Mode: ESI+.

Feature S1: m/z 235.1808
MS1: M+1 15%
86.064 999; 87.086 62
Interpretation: Tentative composition C14H23N2O+. Some main peaks are unassigned, so the spectrum may be mixed. Retention 3384 s. CE 35.

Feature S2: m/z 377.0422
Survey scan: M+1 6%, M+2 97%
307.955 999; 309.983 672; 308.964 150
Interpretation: Reads as inorganic or metal-containing ion. This scan alone may not settle the call. Confidence 0.78. Retention 3384 s. CE 35.

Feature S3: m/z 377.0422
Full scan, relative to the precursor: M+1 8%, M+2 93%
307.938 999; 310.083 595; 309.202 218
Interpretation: Reads as inorganic or metal-containing ion. This scan alone may not settle the call. Confidence 0.78. Retention 3386 s. CE 35.

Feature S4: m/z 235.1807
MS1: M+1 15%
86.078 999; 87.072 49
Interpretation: Tentative composition C14H23N2O+. Some main peaks are unassigned, so the spectrum may be mixed. Retention 3387 s. CE 35.

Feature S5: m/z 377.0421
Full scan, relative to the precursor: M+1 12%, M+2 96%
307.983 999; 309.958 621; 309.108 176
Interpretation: Reads as inorganic or metal-containing ion. This scan alone may not settle the call. Confidence 0.78. Retention 3388 s. CE 35.

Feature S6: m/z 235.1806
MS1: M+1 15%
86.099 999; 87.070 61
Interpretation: Tentative composition C14H23N2O+. Some main peaks are unassigned, so the spectrum may be mixed. Retention 3389 s. CE 35.

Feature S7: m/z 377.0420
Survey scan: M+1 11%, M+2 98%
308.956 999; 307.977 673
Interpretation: Reads as inorganic or metal-containing ion. This scan alone may not settle the call. Confidence 0.78. Retention 3390 s. CE 35.

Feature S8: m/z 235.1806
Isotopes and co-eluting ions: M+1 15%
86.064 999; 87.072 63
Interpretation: Tentative composition C14H23N2O+. Some main peaks are unassigned, so the spectrum may be mixed. Retention 3391 s. CE 35.

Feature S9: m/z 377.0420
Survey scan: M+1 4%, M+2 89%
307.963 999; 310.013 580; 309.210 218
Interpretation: Reads as inorganic or metal-containing ion. This scan alone may not settle the call. Confidence 0.78. Retention 3391 s. CE 35.

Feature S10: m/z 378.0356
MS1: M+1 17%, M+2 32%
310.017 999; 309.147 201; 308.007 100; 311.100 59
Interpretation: Reads as inorganic or metal-containing ion. This scan alone may not settle the call. Confidence 0.78. Retention 3392 s. CE 35.

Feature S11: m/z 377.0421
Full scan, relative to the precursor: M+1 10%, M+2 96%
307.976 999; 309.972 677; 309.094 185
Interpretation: Reads as inorganic or metal-containing ion. Confidence 0.80. Retention 3393 s. CE 35.

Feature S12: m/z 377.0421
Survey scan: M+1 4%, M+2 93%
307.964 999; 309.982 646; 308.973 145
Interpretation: Reads as inorganic or metal-containing ion. This scan alone may not settle the call. Confidence 0.78. Retention 3395 s. CE 35.

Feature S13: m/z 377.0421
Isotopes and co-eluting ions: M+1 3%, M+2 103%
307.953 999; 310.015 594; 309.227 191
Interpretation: Reads as inorganic or metal-containing ion. This scan alone may not settle the call. Confidence 0.78. Retention 3397 s. CE 35.

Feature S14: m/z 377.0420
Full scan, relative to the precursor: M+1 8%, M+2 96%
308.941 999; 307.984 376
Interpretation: Reads as inorganic or metal-containing ion. Confidence 0.80. Retention 3399 s. CE 35.

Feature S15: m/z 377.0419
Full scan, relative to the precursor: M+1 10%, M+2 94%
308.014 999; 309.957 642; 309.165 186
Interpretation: Reads as inorganic or metal-containing ion. This scan alone may not settle the call. Confidence 0.78. Retention 3400 s. CE 35.

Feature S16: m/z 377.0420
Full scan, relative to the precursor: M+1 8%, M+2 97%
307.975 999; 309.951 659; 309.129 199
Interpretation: Reads as inorganic or metal-containing ion. This scan alone may not settle the call. Confidence 0.78. Retention 3402 s. CE 35.

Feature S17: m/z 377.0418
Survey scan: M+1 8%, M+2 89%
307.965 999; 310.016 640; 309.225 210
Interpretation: Reads as inorganic or metal-containing ion. This scan alone may not settle the call. Confidence 0.78. Retention 3404 s. CE 35.

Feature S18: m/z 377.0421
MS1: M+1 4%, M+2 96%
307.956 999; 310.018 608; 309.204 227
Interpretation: Reads as inorganic or metal-containing ion. This scan alone may not settle the call. Confidence 0.78. Retention 3405 s. CE 35.

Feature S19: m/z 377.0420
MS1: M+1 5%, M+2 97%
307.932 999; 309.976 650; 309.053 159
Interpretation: Reads as inorganic or metal-containing ion. This scan alone may not settle the call. Confidence 0.78. Retention 3407 s. CE 35.

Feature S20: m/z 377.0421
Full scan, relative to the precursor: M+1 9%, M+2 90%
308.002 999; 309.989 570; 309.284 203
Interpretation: Reads as inorganic or metal-containing ion. This scan alone may not settle the call. Confidence 0.78. Retention 3409 s. CE 35.

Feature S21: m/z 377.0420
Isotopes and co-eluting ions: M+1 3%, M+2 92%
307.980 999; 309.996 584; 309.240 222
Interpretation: Reads as inorganic or metal-containing ion. This scan alone may not settle the call. Confidence 0.78. Retention 3411 s. CE 35.

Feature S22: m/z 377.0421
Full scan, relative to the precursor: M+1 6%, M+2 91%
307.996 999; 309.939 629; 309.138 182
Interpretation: Reads as inorganic or metal-containing ion. This scan alone may not settle the call. Confidence 0.78. Retention 3412 s. CE 35.

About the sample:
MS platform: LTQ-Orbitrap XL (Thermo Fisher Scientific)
Sample: a blank or control run
Dataset: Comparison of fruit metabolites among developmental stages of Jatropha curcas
